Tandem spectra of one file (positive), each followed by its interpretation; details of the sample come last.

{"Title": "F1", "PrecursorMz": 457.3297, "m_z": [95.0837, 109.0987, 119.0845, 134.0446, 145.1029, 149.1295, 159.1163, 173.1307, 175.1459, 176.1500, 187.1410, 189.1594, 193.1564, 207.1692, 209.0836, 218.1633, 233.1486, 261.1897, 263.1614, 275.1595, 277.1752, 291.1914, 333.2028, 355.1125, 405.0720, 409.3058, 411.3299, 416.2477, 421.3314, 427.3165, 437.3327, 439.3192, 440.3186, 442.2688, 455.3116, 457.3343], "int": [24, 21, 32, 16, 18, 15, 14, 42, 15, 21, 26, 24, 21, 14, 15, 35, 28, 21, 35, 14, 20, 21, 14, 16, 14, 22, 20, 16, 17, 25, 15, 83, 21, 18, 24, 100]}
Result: The ion is C29H45O4+. A better scan would help confirm this. Much of the strong signal is not assigned to this ion. Eluted at 346 s.

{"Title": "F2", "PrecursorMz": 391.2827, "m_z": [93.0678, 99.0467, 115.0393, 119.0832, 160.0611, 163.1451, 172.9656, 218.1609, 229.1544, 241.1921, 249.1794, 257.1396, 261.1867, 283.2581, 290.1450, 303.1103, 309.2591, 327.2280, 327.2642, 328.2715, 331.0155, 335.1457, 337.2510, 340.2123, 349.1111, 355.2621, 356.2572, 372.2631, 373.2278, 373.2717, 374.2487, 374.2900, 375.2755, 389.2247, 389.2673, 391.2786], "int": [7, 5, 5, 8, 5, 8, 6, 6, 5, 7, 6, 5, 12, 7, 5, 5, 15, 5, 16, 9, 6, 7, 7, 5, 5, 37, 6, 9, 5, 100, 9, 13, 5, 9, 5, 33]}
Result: Tentative composition C24H39O4+. (p = 0.86). Eluted at 351 s.
Peak formulas, by exact mass: 115.0393: C5H7O3+ | 261.1867: C17H25O2+ (loss of C7H14O2) | 309.2591: C23H33+ (loss of CH6O4) | 327.2280: C22H31O2+ (loss of C2H8O2) | 337.2510: C24H33O+ (loss of 3 H2O) | 355.2621: C24H35O2+ (loss of 2 H2O) | 373.2717: C24H37O3+ (loss of H2O)

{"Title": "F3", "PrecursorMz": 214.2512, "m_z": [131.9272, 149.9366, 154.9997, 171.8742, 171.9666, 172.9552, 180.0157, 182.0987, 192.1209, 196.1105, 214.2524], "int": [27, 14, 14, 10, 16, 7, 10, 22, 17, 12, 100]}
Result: Tentative composition C14H32N+. A better scan would help confirm this. Eluted at 368 s.

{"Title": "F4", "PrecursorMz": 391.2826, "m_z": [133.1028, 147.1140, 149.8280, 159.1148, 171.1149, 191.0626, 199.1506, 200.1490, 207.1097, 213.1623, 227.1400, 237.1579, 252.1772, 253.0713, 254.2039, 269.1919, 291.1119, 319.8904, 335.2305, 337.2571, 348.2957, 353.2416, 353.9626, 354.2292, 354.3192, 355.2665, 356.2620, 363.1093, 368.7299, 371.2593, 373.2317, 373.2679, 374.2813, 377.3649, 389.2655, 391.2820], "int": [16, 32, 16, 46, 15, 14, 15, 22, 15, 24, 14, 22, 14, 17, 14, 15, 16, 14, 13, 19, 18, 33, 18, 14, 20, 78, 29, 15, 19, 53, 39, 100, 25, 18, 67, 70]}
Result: Tentative composition C24H39O4+. Much of the strong signal is not assigned to this ion. Eluted at 362 s.

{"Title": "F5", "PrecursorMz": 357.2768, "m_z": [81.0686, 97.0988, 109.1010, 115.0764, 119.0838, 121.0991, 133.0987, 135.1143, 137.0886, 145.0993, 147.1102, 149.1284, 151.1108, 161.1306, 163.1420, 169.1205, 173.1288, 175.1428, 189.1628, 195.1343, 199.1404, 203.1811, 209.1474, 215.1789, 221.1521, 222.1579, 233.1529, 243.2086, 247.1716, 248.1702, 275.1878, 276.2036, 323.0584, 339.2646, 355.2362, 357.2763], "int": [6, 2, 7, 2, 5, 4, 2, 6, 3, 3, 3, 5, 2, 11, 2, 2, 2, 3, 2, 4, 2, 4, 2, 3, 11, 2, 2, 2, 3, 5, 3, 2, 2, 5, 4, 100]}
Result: Tentative composition C24H37O2+. Likely class: Steroids and steroid derivatives. (p = 0.84). Eluted at 353 s.
Peak formulas, by exact mass: 81.0686: C6H9+ | 109.1010: C8H13+ | 115.0764: C6H11O2+ | 119.0838: C9H11+ | 145.0993: C11H13+ | 151.1108: C10H15O+ | 161.1306: C12H17+ (loss of C12H20O2) | 169.1205: C10H17O2+ (loss of C14H20) | 189.1628: C14H21+ (loss of C10H16O2) | 203.1811: C15H23+ (loss of C9H14O2) | 215.1789: C16H23+ (loss of C8H14O2) | 221.1521: C14H21O2+ (loss of C10H16) | 233.1529: C15H21O2+ (loss of C9H16) | 243.2086: C18H27+ (loss of C6H10O2) | 247.1716: C16H23O2+ (loss of C8H14) | 339.2646: C24H35O+ (loss of H2O) | 357.2763: C24H37O2+ (precursor)

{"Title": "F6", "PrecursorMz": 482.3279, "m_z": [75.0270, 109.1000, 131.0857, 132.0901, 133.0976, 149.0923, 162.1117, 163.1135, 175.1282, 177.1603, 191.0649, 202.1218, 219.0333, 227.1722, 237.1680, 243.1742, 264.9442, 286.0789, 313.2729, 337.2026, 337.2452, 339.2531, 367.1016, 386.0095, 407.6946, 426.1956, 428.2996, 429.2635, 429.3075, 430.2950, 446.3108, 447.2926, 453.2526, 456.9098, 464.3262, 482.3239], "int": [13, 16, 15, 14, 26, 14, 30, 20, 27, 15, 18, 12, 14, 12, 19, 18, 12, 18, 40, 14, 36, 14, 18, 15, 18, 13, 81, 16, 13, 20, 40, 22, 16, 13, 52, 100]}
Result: [M+H]+ of C27H47NO4S; a weak lead is CSCCNC(=O)CCC(C)C1CCC2C3C(O)CC4CC(O)CCC4(C)C3CC(O)C12C or something close to it. Likely class: Steroids and steroid derivatives. A better scan would help confirm this. (p = 0.51). Eluted at 357 s.
Structure candidates for C27H47NO4S [M+H]+, most likely first: CSCCNC(=O)CCC(C)C1CCC2C3C(O)CC4CC(O)CCC4(C)C3CC(O)C12C, p=33% | CSCCNC(=O)CCC(C)C1CCC2C3C(O)C(O)C4CC(O)CCC4(C)C3CCC12C, p=10% | something else, p=57%
Peak formulas, by exact mass: 75.0270: C3H7S+ | 109.1000: C8H13+ | 131.0857: C10H11+ | 162.1117: C7H16NO3+ | 163.1135: C8H19OS+ | 202.1218: C13H16NO+ | 237.1680: C15H25S+ | 243.1742: C17H23O+ | 313.2729: C19H37O3+ (loss of C8H11NOS) | 339.2531: C20H35O4+ (loss of C7H13NS) | 428.2996: C27H42NOS+ (loss of 3 H2O) | 430.2950: C23H44NO4S+ (loss of C4H4) | 446.3108: C27H44NO2S+ (loss of 2 H2O) | 447.2926: C27H43O3S+ (loss of H2O + NH3) | 482.3239: C27H48NO4S+ (precursor)

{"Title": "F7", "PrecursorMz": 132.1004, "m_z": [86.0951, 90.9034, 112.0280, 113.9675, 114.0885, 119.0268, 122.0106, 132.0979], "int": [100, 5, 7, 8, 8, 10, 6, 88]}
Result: Losses from the precursor: CH2O2 to 86.0951. Small ions: 86.0951 C5H12N+. No confident formula. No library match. Eluted at 344 s.

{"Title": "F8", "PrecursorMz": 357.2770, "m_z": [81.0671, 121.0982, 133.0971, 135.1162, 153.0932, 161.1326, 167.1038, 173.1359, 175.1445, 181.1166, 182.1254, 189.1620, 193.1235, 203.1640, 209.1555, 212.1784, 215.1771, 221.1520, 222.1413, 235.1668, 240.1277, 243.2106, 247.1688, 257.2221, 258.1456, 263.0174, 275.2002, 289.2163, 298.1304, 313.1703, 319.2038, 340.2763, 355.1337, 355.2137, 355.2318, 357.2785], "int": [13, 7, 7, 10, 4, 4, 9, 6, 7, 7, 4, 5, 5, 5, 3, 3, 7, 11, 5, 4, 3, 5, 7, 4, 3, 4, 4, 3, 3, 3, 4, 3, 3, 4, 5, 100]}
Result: Tentative composition C24H37O2+. Eluted at 354 s.

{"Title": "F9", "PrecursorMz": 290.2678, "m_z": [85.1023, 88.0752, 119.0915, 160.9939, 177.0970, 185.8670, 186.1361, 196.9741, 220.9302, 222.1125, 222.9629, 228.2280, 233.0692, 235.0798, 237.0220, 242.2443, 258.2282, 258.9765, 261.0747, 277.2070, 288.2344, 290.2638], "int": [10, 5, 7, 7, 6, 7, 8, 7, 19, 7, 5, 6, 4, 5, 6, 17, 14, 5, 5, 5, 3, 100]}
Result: Small ions: 88.0752 C4H10NO+, 85.1023 C6H13+. No confident formula. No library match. Eluted at 346 s.

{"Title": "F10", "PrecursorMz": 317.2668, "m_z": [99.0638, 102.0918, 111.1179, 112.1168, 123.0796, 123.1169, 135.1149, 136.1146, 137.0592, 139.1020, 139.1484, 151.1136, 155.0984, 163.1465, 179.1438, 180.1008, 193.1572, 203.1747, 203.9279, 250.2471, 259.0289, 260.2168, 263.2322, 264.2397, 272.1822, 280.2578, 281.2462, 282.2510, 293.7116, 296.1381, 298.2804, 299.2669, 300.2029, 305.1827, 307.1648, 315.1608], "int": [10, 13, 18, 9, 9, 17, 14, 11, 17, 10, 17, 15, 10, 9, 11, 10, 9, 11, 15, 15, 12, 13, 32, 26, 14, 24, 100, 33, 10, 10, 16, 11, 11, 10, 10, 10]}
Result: Tentative composition C18H37O4+. Much of the strong signal is not assigned to this ion. Eluted at 356 s.

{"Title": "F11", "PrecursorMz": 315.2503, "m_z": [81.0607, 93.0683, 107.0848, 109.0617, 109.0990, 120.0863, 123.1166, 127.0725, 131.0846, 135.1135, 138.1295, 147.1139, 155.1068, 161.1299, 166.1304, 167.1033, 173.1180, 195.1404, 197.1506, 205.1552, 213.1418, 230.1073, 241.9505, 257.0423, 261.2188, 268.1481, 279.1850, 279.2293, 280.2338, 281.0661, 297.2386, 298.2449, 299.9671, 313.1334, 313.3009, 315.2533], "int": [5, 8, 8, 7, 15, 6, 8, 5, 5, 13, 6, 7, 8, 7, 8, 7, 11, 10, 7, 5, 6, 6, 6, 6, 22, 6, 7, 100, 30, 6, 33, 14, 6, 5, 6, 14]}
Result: Tentative composition C18H35O4+. A better scan would help confirm this. (p = 0.78). Eluted at 367 s.
Peak formulas, by exact mass: 93.0683: C7H9+ | 107.0848: C8H11+ | 123.1166: C9H15+ (loss of C9H20O4) | 131.0846: C10H11+ (loss of C8H24O4) | 155.1068: C9H15O2+ (loss of C9H20O2) | 173.1180: C9H17O3+ (loss of C9H18O) | 261.2188: C18H29O+ (loss of 3 H2O) | 279.2293: C18H31O2+ (loss of 2 H2O) | 315.2533: C18H35O4+ (precursor)

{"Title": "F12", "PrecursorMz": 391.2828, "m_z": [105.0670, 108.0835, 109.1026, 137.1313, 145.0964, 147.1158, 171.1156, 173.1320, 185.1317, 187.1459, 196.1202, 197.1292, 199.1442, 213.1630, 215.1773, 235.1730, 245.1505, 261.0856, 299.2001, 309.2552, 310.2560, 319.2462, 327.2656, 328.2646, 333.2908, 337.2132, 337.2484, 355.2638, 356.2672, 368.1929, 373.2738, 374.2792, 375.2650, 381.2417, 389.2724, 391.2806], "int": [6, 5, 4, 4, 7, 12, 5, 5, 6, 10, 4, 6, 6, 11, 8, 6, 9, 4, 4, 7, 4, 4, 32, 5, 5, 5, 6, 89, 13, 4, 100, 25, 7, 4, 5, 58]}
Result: C24H39O4+; most likely C24H38O4 as [M+H]+. No structure assigned. (p = 0.90). Eluted at 358 s.
Structure candidates for C24H38O4 [M+H]+, most likely first: 3a,7k-chenodeoxy-cholic-acid, CC(CCC(=O)O)C1CCC2C3C(=O)CC4CC(O)CCC4(C)C3CCC12C, p=14% | 3beta-Hydroxy-11-oxo-5beta-cholan-24-oic Acid, CC(CCC(=O)O)C1CCC2C3CCC4CC(O)CCC4(C)C3C(=O)CC12C, p=9% | something else, p=77%
Peak formulas, by exact mass: 137.1313: C10H17+ | 147.1158: C11H15+ | 171.1156: C13H15+ | 173.1320: C13H17+ | 185.1317: C14H17+ | 187.1459: C14H19+ | 213.1630: C16H21+ (loss of C8H18O4) | 215.1773: C16H23+ (loss of C8H16O4) | 309.2552: C23H33+ (loss of CH6O4) | 327.2656: C23H35O+ (loss of CH2O2 + H2O) | 355.2638: C24H35O2+ (loss of 2 H2O) | 373.2738: C24H37O3+ (loss of H2O) | 391.2806: C24H39O4+ (precursor)

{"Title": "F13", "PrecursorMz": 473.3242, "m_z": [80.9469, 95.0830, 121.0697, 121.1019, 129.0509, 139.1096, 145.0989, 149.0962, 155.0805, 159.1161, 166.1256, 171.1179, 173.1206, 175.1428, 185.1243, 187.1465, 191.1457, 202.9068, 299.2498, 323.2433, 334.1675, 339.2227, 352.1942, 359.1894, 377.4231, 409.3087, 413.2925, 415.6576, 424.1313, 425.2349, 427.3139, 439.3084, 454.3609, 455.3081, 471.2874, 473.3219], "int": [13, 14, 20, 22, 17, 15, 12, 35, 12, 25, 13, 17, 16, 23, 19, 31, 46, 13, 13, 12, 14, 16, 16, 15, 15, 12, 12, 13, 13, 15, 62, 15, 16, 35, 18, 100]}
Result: The ion is C29H45O5+. A better scan would help confirm this. Much of the strong signal is not assigned to this ion. Eluted at 362 s.

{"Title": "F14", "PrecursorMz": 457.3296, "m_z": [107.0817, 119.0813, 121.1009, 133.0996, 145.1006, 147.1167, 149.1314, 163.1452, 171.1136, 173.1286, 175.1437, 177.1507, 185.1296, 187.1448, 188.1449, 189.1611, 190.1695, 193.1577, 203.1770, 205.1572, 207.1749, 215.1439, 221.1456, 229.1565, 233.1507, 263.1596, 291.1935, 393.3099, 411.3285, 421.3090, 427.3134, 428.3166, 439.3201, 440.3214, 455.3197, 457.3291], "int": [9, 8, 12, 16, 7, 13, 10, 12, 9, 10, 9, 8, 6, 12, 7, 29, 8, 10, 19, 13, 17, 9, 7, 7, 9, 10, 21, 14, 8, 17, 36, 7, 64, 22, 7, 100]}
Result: C29H45O4+; most likely C29H44O4 as [M+H]+. No structure assigned. Eluted at 344 s.

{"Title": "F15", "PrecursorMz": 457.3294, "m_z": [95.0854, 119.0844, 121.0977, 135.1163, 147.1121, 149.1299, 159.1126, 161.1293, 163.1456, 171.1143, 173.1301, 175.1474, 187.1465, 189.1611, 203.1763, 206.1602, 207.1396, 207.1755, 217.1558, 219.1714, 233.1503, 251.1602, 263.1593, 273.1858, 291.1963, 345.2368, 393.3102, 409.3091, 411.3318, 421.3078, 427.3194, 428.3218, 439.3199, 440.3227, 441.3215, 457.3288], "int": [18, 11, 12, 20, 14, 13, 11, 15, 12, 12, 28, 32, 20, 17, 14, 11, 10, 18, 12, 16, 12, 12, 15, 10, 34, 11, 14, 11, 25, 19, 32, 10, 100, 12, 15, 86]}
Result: C29H45O4+; most likely C29H44O4 as [M+H]+. No structure assigned. (p = 0.78). Eluted at 345 s.
Structure candidates for C29H44O4 [M+H]+, most likely first: 30-Norhederagenin, C=C1CCC2(C(=O)O)CCC3(C)C(=CCC4C5(C)CCC(O)C(C)(CO)C5CCC43C)C2C1, p=21% | something else, p=79%
Peak formulas, by exact mass: 95.0854: C7H11+ | 119.0844: C9H11+ | 135.1163: C10H15+ | 175.1474: C13H19+ | 187.1465: C14H19+ | 207.1396: C13H19O2+ | 207.1755: C14H23O+ | 273.1858: C18H25O2+ (loss of C11H20O2) | 291.1963: C18H27O3+ (loss of C11H18O) | 409.3091: C28H41O2+ (loss of CH4O2) | 421.3078: C29H41O2+ (loss of 2 H2O) | 427.3194: C28H43O3+ (loss of CH2O) | 439.3199: C29H43O3+ (loss of H2O) | 457.3288: C29H45O4+ (precursor)

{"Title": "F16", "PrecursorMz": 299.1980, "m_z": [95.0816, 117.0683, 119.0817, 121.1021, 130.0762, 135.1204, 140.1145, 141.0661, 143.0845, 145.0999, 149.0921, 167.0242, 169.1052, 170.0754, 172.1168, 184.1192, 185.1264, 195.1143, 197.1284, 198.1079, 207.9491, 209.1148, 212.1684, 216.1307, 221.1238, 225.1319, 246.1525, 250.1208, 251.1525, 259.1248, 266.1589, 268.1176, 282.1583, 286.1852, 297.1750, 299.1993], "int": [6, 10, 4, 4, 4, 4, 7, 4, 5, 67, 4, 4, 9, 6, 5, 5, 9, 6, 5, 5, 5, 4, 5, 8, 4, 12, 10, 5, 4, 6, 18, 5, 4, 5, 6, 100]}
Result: The ion is C20H27O2+. A better scan would help confirm this. (p = 0.93). Eluted at 360 s.
Structure candidates, most likely first: CC(C)(O)c1ccc2c(c1)CCC1C(C)(C(=O)O)CCCC21C as [M+H-H2O]+, p=17% | C=C(C)c1ccc2c(c1)CCC1C(C)(C(=O)O)CCCC21C as [M+H]+, p=5% | CC(C)c1ccc2c(c1)C(O)CC1C(C)(C(=O)O)CCCC21C as [M+H-H2O]+, p=3% | something else, p=75%
Peak formulas, by exact mass: 117.0683: C9H9+ (loss of C11H18O2) | 121.1021: C9H13+ (loss of C11H14O2) | 143.0845: C11H11+ (loss of C9H16O2) | 145.0999: C11H13+ (loss of C9H14O2) | 299.1993: C20H27O2+ (precursor)

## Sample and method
Source: Mus musculus
Instrument: maXis
Study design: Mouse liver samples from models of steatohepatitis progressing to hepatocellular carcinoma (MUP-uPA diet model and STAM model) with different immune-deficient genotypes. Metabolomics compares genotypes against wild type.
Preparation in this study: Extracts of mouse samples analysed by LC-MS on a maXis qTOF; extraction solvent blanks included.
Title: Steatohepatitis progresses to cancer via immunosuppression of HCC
